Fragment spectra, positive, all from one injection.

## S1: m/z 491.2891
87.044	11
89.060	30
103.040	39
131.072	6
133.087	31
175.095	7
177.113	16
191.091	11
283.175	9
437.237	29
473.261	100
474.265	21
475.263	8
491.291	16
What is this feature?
Best ion formula, uncertain: C28H44O5P+. The call may need more than this one scan. Observed at 2.8 min.

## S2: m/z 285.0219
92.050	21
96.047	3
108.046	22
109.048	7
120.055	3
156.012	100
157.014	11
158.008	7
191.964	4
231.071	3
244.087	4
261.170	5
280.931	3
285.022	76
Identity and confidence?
Ion formula C10H10ClN4O2S+; adduct and structure open. A better scan would help confirm this. Observed at 2.8 min.

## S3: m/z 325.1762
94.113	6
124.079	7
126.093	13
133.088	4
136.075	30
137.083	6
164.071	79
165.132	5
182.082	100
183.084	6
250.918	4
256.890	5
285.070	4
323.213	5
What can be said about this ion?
Best ion formula, uncertain: C16H25N2O5+. A better scan would help confirm this. Observed at 2.8 min.

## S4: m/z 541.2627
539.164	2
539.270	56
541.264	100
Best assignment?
Best ion formula, uncertain: C22H46KO12+. This ion alone may not settle the call. Observed at 2.8 min.

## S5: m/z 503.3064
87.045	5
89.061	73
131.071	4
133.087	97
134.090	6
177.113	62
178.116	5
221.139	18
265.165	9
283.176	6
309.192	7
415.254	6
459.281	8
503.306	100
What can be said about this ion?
Ion formula C22H47O12+; adduct and structure open. A better scan would help confirm this. Observed at 2.8 min.

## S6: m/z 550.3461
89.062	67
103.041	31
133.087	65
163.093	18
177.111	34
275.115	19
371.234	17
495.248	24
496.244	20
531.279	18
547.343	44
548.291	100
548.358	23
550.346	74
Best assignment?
Best ion formula, uncertain: C23H52NO13+. A better scan would help confirm this. Much of the strong signal is not assigned to this ion. Observed at 2.9 min.

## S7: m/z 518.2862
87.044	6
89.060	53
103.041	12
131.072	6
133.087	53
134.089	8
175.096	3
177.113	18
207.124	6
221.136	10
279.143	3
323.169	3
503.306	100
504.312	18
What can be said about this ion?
Low-mass fragments fit 89.060 C4H9O2+, 87.044 C4H7O2+. Observed at 2.9 min.

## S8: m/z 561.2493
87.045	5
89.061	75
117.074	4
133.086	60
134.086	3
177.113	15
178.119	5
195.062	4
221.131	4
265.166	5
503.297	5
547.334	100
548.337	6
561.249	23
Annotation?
Low-mass fragments fit 89.061 C4H9O2+. Observed at 2.9 min.

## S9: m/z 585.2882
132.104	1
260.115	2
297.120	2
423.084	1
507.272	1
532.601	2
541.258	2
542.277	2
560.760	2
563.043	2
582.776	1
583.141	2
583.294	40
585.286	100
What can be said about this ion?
Best ion formula, uncertain: C24H50KO13+. A better scan would help confirm this. Observed at 2.9 min.

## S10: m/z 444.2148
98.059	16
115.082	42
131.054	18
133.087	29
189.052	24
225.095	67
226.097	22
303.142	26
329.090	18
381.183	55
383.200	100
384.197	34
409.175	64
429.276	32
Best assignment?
Best ion formula, uncertain: C24H26N7O2+. Observed at 2.9 min.

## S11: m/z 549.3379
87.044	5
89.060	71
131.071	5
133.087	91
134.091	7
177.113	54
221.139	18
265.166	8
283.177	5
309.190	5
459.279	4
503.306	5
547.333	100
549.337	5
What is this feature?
Low-mass fragments fit 89.060 C4H9O2+, 87.044 C4H7O2+. Observed at 2.9 min.

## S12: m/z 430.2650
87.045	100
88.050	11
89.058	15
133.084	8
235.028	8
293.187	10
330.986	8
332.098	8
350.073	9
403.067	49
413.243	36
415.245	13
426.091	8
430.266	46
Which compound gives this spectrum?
Ion formula C18H40NO10+; adduct and structure open. A better scan would help confirm this. Observed at 2.9 min.

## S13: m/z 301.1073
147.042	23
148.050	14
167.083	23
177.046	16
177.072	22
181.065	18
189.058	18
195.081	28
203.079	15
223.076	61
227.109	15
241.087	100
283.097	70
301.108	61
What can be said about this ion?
Ion formula C17H17O5+; adduct and structure open. A better scan would help confirm this. Observed at 2.9 min.

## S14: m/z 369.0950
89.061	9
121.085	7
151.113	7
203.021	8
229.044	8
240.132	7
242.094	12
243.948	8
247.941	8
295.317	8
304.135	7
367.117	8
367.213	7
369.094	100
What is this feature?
Best ion formula, uncertain: C18H18NaO7+. A better scan would help confirm this. Observed at 2.9 min.

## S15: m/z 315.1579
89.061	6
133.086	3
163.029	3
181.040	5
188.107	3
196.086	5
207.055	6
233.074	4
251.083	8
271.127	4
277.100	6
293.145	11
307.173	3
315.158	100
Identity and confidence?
Best ion formula, uncertain: C19H23O4+. A better scan would help confirm this. Observed at 2.9 min.

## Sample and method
Sample origin: Homo sapiens
Acquired on: maXis impact HD
Sample: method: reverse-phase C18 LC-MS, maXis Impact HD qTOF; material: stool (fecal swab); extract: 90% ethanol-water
Study: American Gut Phase 1 - Metabolomics
Tags: human, stool, fecal, metabolome
